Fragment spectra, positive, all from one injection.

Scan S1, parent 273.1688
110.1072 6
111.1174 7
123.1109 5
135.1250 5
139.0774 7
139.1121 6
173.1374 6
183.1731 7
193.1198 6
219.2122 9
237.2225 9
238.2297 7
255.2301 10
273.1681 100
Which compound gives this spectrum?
Neutral losses: C6H10O5 to 111.1174. Low-mass fragments fit 111.1174 C8H15+. tR 5.9 min.

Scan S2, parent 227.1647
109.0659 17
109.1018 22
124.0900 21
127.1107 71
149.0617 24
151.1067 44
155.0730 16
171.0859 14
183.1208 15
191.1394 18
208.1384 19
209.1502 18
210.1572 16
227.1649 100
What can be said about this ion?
Ion formula probably C13H23O3+. tR 6.1 min.

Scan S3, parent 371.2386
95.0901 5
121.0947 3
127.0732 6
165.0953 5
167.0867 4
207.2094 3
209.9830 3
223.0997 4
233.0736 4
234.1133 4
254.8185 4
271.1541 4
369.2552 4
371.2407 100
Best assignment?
Ion formula probably C18H36NaO6+. This scan alone may not settle the call. tR 8.1 min.

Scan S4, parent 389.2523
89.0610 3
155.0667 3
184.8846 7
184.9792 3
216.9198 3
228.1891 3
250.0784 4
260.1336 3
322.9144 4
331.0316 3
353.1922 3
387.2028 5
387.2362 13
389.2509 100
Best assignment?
No confident match or formula. tR 8.3 min.

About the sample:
Source given for the study: Homo sapiens
Acquired on: maXis
Preparation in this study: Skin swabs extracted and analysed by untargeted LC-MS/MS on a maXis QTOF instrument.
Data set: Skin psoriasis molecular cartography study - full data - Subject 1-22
Tags: Skin, Psoriasis
